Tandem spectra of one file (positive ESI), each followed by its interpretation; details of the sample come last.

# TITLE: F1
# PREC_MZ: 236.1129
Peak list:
[89.0156, 5]
[101.0597, 8] <C5H9O2+>
[113.9707, 6]
[132.1644, 5]
[159.0654, 100] <C7H11O4+ (loss of C2H7NO2)>
[168.0779, 6]
[180.1104, 16]
[208.1094, 6]
[215.9518, 26]
[218.1993, 7]
Assignment: [M+NH4]+ of C9H14O6; a weak lead is triacetin, CC(=O)OCC(COC(C)=O)OC(C)=O or something close to it. RT = 628 s.
Possible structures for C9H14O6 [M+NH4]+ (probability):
- triacetin, CC(=O)OCC(COC(C)=O)OC(C)=O: 0.38
- 1,1-diacetyloxypropan-2-yl acetate, CC(=O)OC(C)C(OC(C)=O)OC(C)=O: 0.08
- not listed: 0.54

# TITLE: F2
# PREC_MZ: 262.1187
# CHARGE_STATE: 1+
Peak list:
[55.0388, 2]
[86.0965, 5] <C5H12N+>
[89.0696, 2]
[181.2269, 3]
[192.1407, 3]
[202.0607, 5] <C10H8N3O2+ (loss of C3H8O)>
[217.0972, 26] <C12H13N2O2+ (loss of CH3NO)>
[220.0718, 12] <C10H10N3O3+ (loss of C3H6)>
[220.2008, 4]
[228.7780, 3]
[234.1240, 13] <C12H16N3O2+ (loss of CO)>
[237.2654, 2]
[247.8619, 3]
[262.1188, 100] <C13H16N3O3+ precursor>
Assignment: [M+H]+ of C13H15N3O3, probably Imazapyr, CC(C)C1(C)NC(c2ncccc2C(=O)O)=NC1=O. Class: Carboxylic acids and derivatives. RT = 631 s.
Possible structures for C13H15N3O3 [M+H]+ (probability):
- Imazapyr, CC(C)C1(C)NC(c2ncccc2C(=O)O)=NC1=O: 0.81
- not listed: 0.19

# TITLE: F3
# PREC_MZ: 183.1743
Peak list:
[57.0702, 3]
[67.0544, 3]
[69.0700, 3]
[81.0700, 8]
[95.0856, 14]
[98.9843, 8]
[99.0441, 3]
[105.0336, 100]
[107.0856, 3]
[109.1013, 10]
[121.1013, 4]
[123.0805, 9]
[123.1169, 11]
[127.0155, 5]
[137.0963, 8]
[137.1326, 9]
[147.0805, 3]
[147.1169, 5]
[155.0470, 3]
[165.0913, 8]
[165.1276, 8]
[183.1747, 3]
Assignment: Ion C12H23O+, likely [M+H]+ of C12H22O; structure open. Some main peaks are unassigned, so the spectrum may be mixed. RT = 631 s

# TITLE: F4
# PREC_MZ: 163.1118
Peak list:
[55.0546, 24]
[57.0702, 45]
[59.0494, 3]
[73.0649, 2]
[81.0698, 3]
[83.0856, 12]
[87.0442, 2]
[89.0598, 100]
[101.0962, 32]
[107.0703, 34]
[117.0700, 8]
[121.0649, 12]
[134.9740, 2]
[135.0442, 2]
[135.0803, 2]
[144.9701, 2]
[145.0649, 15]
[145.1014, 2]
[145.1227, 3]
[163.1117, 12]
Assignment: The ion is C11H15O+. RT = 632 s

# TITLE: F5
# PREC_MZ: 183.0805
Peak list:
[57.0702, 4]
[69.0700, 3]
[81.0700, 8]
[95.0856, 14]
[98.9842, 9]
[99.0441, 3]
[105.0336, 100] <C7H5O+ (loss of C6H6)>
[109.1013, 8]
[113.9638, 3]
[119.0856, 3]
[121.1014, 4]
[123.0805, 9]
[123.1169, 13]
[127.0156, 7]
[131.9744, 3]
[137.0963, 9]
[137.1325, 7]
[147.1169, 5]
[155.0466, 3]
[165.0913, 8]
[165.1276, 8]
[183.0806, 50] <C13H11O+ precursor>
Assignment: [M+H]+ of C13H10O; a weak lead is Benzophenone, O=C(c1ccccc1)c1ccccc1 or something close to it. RT = 633 s.
Possible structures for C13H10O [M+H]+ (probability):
- Benzophenone, O=C(c1ccccc1)c1ccccc1: 0.36
- not listed: 0.64

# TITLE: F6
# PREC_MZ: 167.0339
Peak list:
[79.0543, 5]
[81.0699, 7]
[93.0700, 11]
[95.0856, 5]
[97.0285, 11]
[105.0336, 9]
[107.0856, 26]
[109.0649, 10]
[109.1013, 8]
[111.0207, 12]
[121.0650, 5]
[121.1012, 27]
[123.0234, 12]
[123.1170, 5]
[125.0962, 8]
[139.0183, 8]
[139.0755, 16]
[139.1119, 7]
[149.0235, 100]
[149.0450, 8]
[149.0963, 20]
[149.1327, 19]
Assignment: Ion C8H7O4+, likely [M+H]+ of C8H6O4; structure open. RT = 635 s

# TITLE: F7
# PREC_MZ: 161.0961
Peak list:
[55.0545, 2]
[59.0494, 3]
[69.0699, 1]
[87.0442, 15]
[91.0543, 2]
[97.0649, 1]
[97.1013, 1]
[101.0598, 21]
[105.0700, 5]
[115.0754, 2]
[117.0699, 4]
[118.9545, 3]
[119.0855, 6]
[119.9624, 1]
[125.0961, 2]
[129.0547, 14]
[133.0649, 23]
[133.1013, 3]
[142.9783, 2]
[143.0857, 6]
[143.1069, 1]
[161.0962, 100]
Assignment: The ion is C11H13O+. RT = 637 s

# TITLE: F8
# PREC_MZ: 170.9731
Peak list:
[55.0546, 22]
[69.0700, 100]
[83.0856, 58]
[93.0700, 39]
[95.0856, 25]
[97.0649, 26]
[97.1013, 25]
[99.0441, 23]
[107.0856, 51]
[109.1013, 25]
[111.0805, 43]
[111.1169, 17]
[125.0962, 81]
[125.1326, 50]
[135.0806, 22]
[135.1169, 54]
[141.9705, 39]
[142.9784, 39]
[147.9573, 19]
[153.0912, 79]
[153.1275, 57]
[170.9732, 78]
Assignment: Precursor loses CO to 142.9784. No confident formula. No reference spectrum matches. RT = 638 s

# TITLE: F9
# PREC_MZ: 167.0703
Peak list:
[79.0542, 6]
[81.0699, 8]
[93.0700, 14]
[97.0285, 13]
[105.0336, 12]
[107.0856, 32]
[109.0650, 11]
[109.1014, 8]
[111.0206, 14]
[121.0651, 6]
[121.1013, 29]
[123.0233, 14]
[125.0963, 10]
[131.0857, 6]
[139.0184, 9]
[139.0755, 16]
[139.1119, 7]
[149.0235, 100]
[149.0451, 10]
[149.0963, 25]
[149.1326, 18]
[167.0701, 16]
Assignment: Ion C9H11O3+, likely [M+H]+ of C9H10O3; structure open. RT = 638 s

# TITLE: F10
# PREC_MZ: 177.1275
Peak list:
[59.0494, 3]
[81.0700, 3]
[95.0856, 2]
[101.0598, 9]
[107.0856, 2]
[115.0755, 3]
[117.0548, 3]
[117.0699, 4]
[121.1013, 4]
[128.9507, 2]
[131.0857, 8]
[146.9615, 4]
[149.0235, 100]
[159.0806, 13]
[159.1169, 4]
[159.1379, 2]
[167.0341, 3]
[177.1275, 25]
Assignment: Ion formula probably C12H17O+. Possibly formed in the source. Some main peaks are unassigned, so the spectrum may be mixed. RT = 639 s

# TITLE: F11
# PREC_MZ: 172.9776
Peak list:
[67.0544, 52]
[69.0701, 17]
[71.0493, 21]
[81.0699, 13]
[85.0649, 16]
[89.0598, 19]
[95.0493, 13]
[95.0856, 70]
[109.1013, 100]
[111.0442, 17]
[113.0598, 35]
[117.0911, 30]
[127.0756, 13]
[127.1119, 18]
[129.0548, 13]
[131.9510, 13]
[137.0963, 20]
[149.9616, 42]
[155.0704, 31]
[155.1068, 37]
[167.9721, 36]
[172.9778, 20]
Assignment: No confident formula. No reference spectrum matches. RT = 639 s

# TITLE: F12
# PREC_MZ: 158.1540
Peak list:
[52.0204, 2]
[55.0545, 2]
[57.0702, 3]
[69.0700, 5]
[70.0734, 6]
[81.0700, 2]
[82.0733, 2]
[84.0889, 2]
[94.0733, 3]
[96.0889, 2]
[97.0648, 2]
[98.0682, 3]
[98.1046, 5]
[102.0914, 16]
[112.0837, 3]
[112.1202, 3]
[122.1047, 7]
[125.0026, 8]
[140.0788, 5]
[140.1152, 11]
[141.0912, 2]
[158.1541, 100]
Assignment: Ion C9H20NO+, likely [M+H]+ of C9H19NO; structure open. RT = 641 s

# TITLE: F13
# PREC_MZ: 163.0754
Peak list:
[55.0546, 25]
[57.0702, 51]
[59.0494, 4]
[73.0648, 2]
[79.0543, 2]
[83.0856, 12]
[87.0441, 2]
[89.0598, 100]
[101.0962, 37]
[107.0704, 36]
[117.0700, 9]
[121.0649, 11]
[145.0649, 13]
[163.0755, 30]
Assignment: The ion is C10H11O2+. RT = 641 s

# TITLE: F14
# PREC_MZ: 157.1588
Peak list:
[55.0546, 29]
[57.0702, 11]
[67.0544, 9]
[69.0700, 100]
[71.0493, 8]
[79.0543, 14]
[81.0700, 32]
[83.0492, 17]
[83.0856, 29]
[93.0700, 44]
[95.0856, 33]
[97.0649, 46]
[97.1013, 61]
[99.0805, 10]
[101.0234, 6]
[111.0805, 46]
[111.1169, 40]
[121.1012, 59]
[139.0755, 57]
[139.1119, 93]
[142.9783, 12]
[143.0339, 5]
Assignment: Ion C10H21O+, likely [M+H]+ of C10H20O; structure open. RT = 642 s

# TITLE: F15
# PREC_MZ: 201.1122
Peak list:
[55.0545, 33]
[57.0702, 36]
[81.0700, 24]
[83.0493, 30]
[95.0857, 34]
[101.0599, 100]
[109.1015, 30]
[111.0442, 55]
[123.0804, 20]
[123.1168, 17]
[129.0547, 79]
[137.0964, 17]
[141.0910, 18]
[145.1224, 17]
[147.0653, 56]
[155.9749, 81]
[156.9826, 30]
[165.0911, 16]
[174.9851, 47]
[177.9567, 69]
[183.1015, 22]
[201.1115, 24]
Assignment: The ion at 101.0599 would be the monomer if this is a proton-bound dimer. Precursor loses H2O to 183.1015, C2H4O2 to 141.0910, CH2O2 + H2O to 137.0964, C6H10O4 to 55.0545. Low-mass fragments fit 147.0653 C6H11O4+, 145.1224 C8H17O2+, 141.0910 C8H13O2+, 137.0964 C9H13O+, 129.0547 C6H9O3+, 123.1168 C9H15+, 123.0804 C8H11O+, 111.0442 C6H7O2+, 109.1015 C8H13+, 101.0599 C5H9O2+, 95.0857 C7H11+, 83.0493 C5H7O+, 81.0700 C6H9+, 57.0702 C4H9+, 55.0545 C4H7+. No confident formula. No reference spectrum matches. RT = 643 s

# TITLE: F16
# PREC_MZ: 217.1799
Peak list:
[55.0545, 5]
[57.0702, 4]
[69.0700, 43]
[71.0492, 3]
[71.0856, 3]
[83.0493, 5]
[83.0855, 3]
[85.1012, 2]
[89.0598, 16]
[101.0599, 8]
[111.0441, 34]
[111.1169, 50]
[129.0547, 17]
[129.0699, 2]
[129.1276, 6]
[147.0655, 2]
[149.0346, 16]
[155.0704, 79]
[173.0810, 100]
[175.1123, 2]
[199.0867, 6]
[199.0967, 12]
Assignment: Ion C12H25O3+, likely [M+H]+ of C12H24O3; structure open. RT = 645 s

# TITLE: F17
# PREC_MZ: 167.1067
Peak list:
[79.0543, 5] <C6H7+ (loss of C4H8O2)>
[81.0699, 6] <C6H9+ (loss of C4H6O2)>
[93.0700, 11] <C7H9+ (loss of C3H6O2)>
[95.0856, 5] <C7H11+ (loss of C3H4O2)>
[97.0285, 10] <C5H5O2+ (loss of C5H10)>
[105.0336, 9] <C7H5O+ (loss of C3H10O)>
[107.0856, 24] <C8H11+ (loss of C2H4O2)>
[109.0650, 10] <C7H9O+ (loss of C3H6O)>
[109.1013, 7] <C8H13+ (loss of C2H2O2)>
[111.0206, 10]
[121.1013, 27] <C9H13+ (loss of CH2O2)>
[123.0233, 10]
[125.0963, 7] <C8H13O+ (loss of C2H2O)>
[131.0857, 5] <C10H11+ (loss of 2 H2O)>
[139.0183, 8]
[139.0755, 13] <C8H11O2+ (loss of C2H4)>
[139.1120, 7] <C9H15O+ (loss of CO)>
[149.0235, 55]
[149.0450, 9]
[149.0963, 20] <C10H13O+ (loss of H2O)>
[149.1327, 18]
[167.1068, 100] <C10H15O2+ precursor>
Assignment: Ion C10H15O2+, likely [M+H]+ of C10H14O2; structure open. RT = 645 s

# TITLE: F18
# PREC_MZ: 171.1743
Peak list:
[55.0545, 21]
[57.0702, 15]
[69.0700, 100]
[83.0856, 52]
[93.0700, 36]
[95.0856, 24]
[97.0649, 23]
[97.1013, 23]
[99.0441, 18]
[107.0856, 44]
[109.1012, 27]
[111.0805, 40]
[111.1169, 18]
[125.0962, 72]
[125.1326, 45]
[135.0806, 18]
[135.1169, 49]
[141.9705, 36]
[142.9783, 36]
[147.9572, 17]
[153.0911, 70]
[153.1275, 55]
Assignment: Ion C11H23O+, likely [M+H]+ of C11H22O; structure open. Some main peaks are unassigned, so the spectrum may be mixed. RT = 646 s

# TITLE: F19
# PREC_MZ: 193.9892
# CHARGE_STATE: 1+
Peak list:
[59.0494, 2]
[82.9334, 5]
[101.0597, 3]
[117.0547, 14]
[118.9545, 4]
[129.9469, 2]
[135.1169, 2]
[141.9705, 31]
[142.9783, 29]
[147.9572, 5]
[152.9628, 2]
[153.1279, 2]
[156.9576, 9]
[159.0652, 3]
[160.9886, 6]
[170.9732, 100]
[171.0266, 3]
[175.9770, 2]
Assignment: Reads as inorganic or metal-containing ion. RT = 647 s

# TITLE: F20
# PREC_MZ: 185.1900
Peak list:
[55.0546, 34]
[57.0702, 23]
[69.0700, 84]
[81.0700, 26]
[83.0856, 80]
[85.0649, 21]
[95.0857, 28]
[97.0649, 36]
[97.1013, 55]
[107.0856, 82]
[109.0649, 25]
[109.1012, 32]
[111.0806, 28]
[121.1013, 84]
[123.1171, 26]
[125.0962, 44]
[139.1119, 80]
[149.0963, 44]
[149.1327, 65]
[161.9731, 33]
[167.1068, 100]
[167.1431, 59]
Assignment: Ion C12H25O+, likely [M+H]+ of C12H24O; structure open. Some main peaks are unassigned, so the spectrum may be mixed. RT = 647 s

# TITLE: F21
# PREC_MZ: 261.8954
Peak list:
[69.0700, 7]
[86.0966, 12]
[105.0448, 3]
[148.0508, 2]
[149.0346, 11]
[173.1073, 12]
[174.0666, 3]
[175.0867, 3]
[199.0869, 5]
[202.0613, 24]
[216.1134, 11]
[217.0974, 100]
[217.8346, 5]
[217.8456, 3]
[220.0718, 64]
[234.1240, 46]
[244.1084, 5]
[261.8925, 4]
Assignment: No confident formula. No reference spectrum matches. RT = 648 s

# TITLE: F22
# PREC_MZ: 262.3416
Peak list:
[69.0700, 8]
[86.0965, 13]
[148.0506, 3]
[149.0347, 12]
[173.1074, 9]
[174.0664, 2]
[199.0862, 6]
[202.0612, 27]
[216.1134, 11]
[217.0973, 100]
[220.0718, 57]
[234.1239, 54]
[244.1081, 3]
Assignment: No confident formula. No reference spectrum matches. RT = 648 s

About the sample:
This injection: run type: blank; method: laboratory 24
Study: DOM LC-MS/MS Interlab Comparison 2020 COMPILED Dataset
